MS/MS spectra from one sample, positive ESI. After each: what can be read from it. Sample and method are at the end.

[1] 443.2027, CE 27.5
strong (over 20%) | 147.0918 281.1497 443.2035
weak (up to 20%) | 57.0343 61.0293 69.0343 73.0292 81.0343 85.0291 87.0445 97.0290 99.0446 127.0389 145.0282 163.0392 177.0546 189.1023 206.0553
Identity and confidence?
Tentative composition C20H31N2O9+. Confidence 0.53.
Annotated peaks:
  m/z 443.2035 precursor
  m/z 281.1497 C14H21N2O4+
  m/z 147.0918 C9H11N2+
  m/z 97.0290 C5H5O2+
  m/z 85.0291 C4H5O2+
  m/z 69.0343 C4H5O+
  m/z 57.0343 C3H5O+

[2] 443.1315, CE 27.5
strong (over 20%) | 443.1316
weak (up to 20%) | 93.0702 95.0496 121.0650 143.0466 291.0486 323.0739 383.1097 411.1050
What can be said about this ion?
Ion C21H24NaO9+, likely [M+Na]+ of C21H24O9; structure open. Confidence 0.85.
Annotated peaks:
  m/z 443.1316 precursor
  m/z 411.1050 C20H20NaO8+ (CH4O lost)
  m/z 383.1097 C19H20NaO7+ (C2H4O2 lost)
  m/z 323.0739 C13H16NaO8+
  m/z 291.0486 C12H12NaO7+
  m/z 143.0466 C8H8NaO+
  m/z 121.0650 C8H9O+
  m/z 95.0496 C6H7O+
  m/z 93.0702 C7H9+

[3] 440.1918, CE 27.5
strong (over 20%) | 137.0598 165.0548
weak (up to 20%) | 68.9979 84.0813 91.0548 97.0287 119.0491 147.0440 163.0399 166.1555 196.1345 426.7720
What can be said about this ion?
Tentative composition C21H30NO9+. Confidence 0.85.
Annotated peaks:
  m/z 196.1345 C11H18NO2+
  m/z 165.0548 C9H9O3+
  m/z 163.0399 C9H7O3+
  m/z 147.0440 C9H7O2+
  m/z 137.0598 C8H9O2+
  m/z 119.0491 C8H7O+
  m/z 97.0287 C5H5O2+
  m/z 91.0548 C7H7+
  m/z 68.9979 C3HO2+

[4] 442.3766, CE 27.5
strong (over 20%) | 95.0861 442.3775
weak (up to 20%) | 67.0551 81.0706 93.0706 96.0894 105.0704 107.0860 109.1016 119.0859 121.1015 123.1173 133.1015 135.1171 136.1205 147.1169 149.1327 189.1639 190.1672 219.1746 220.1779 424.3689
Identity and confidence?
Fragments with one fitting formula: 149.1327 C11H17+, 147.1169 C11H15+, 135.1171 C10H15+, 133.1015 C10H13+, 123.1173 C9H15+, 121.1015 C9H13+, 119.0859 C9H11+, 109.1016 C8H13+, 107.0860 C8H11+, 105.0704 C8H9+, 95.0861 C7H11+, 93.0706 C7H9+, 81.0706 C6H9+.

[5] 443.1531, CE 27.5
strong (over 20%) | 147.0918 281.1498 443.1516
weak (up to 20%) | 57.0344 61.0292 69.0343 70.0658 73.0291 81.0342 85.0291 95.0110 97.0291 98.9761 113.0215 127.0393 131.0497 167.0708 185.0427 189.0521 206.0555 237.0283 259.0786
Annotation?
Fragments with one fitting formula: 167.0708 C9H11O3+, 147.0918 C9H11N2+, 97.0291 C5H5O2+, 85.0291 C4H5O2+.

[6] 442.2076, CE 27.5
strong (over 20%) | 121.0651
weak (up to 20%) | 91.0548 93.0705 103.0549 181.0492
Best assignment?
Candidate ion formulas, none certain: C21H32NO9+ (score 0.88, explains 82%). If right, neutral C21H28O9, [M+NH4]+. If C21H32NO9+: peaks explained: 121.0651 C8H9O+, 103.0549 C8H7+, 93.0705 C7H9+.

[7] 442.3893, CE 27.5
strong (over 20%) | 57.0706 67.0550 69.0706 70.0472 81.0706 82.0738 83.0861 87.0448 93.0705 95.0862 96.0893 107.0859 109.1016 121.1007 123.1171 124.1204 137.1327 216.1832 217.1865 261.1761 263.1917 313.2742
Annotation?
Tentative composition C26H52NO4+. Confidence 0.61.
Annotated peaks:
  m/z 313.2742 C19H37O3+
  m/z 137.1327 C10H17+
  m/z 123.1171 C9H15+
  m/z 121.1007 C9H13+
  m/z 109.1016 C8H13+
  m/z 107.0859 C8H11+
  m/z 95.0862 C7H11+
  m/z 93.0705 C7H9+
  m/z 87.0448 C4H7O2+
  m/z 83.0861 C6H11+
  m/z 81.0706 C6H9+
  m/z 69.0706 C5H9+
  m/z 67.0550 C5H7+
  m/z 57.0706 C4H9+

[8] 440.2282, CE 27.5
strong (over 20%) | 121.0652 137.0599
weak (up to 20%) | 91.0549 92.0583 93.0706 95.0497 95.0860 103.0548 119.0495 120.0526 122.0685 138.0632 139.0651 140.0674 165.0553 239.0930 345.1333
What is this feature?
Ion C22H34NO8+, likely [M+NH4]+ of C22H30O8; structure open. Confidence 0.83.
Annotated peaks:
  m/z 165.0553 C9H9O3+
  m/z 137.0599 C8H9O2+
  m/z 121.0652 C8H9O+
  m/z 119.0495 C8H7O+
  m/z 93.0706 C7H9+
  m/z 91.0549 C7H7+

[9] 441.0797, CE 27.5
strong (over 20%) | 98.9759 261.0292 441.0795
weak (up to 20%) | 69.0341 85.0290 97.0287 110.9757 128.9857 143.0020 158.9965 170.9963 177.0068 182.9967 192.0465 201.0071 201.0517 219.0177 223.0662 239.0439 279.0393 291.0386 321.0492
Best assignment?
Fragments with one fitting formula: 97.0287 C5H5O2+, 85.0290 C4H5O2+, 69.0341 C4H5O+.

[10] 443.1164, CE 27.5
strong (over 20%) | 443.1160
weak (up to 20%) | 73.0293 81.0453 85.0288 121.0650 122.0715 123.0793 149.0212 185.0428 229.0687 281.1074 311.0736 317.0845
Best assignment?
Likely Cc1occc(=O)c1OC1OC(COC2OCC(O)(CO)C2O)C(O)C(O)C1O or a close isomer (C17H24O12, [M+Na]+). Confidence 0.76.
Annotated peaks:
  m/z 443.1160 precursor
  m/z 317.0845 C11H18NaO9+
  m/z 311.0736 C12H16NaO8+
  m/z 229.0687 C8H14NaO6+
  m/z 185.0428 C6H10NaO5+
  m/z 149.0212 C6H6NaO3+
  m/z 123.0793 C6H12NaO+
  m/z 121.0650 C8H9O+
  m/z 85.0288 C4H5O2+
  m/z 73.0293 C3H5O2+
Possible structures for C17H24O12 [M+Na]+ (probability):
  Cc1occc(=O)c1OC1OC(COC2OCC(O)(CO)C2O)C(O)C(O)C1O: 0.12
  Cc1occc(=O)c1OC1OC(COC2OCC(O)C(O)C2O)C(O)C(O)C1O: 0.12
  not listed: 0.76

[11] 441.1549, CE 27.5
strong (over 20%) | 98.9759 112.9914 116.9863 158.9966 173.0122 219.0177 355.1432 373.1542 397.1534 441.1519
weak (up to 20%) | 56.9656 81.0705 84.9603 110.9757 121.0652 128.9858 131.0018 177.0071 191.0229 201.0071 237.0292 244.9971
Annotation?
Fragments with one fitting formula: 121.0652 C8H9O+, 81.0705 C6H9+.

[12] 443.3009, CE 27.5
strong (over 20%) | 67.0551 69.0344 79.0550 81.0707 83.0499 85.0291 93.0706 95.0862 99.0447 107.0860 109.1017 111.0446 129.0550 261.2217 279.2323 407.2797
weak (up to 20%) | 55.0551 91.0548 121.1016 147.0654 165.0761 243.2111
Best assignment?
Tentatively the lipid FA 18:3 ester of mannitol (C24H42O7, [M+H]+). Confidence 0.62.
Annotated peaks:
  m/z 407.2797 C24H39O5+ (2 H2O lost)
  m/z 279.2323 C18H31O2+
  m/z 261.2217 C18H29O+
  m/z 243.2111 C18H27+
  m/z 165.0761 C6H13O5+
  m/z 147.0654 C6H11O4+
  m/z 129.0550 C6H9O3+
  m/z 121.1016 C9H13+
  m/z 111.0446 C6H7O2+
  m/z 109.1017 C8H13+
  m/z 107.0860 C8H11+
  m/z 99.0447 C5H7O2+
  m/z 95.0862 C7H11+
  m/z 93.0706 C7H9+
  m/z 91.0548 C7H7+
  m/z 85.0291 C4H5O2+
  m/z 83.0499 C5H7O+
  m/z 81.0707 C6H9+
  m/z 79.0550 C6H7+
  m/z 69.0344 C4H5O+
  m/z 67.0551 C5H7+
  m/z 55.0551 C4H7+

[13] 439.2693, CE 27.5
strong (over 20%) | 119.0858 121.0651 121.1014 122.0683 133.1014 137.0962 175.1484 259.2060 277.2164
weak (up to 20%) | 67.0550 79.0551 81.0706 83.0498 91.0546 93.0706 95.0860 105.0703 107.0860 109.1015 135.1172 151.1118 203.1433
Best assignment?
Tentative composition C24H39O7+. Confidence 0.78.
Annotated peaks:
  m/z 277.2164 C18H29O2+
  m/z 259.2060 C18H27O+
  m/z 203.1433 C14H19O+
  m/z 175.1484 C13H19+
  m/z 151.1118 C10H15O+
  m/z 137.0962 C9H13O+
  m/z 135.1172 C10H15+
  m/z 133.1014 C10H13+
  m/z 121.1014 C9H13+
  m/z 121.0651 C8H9O+
  m/z 119.0858 C9H11+
  m/z 109.1015 C8H13+
  m/z 107.0860 C8H11+
  m/z 105.0703 C8H9+
  m/z 95.0860 C7H11+
  m/z 93.0706 C7H9+
  m/z 91.0546 C7H7+
  m/z 83.0498 C5H7O+
  m/z 81.0706 C6H9+
  m/z 79.0551 C6H7+
  m/z 67.0550 C5H7+

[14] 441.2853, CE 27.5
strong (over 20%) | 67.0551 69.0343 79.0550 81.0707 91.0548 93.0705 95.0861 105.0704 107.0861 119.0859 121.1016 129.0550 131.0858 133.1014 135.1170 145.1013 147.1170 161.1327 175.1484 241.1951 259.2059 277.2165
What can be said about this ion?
Tentatively the lipid FA 18:4 ester of mannitol (C24H40O7, [M+H]+). Confidence 0.63.
Annotated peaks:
  m/z 277.2165 C18H29O2+
  m/z 259.2059 C18H27O+
  m/z 241.1951 C18H25+
  m/z 175.1484 C13H19+
  m/z 161.1327 C12H17+
  m/z 147.1170 C11H15+
  m/z 145.1013 C11H13+
  m/z 135.1170 C10H15+
  m/z 133.1014 C10H13+
  m/z 131.0858 C10H11+
  m/z 129.0550 C6H9O3+
  m/z 121.1016 C9H13+
  m/z 119.0859 C9H11+
  m/z 107.0861 C8H11+
  m/z 105.0704 C8H9+
  m/z 95.0861 C7H11+
  m/z 93.0705 C7H9+
  m/z 91.0548 C7H7+
  m/z 81.0707 C6H9+
  m/z 79.0550 C6H7+
  m/z 69.0343 C4H5O+
  m/z 67.0551 C5H7+

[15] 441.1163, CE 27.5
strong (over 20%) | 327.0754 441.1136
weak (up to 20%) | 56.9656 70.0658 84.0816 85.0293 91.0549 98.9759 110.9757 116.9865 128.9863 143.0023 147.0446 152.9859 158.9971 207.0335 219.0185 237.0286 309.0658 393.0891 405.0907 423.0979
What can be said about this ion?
Fragments with one fitting formula: 91.0549 C7H7+, 70.0658 C4H8N+. Possible markers: 70.0658 (proline immonium).

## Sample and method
Species named by the depositors: Osmanthus fragrans
Acquired on: Q Exactive
Data set: Reference metabolome of Osmanthus fragrans, several tissues, redundant spectra removed
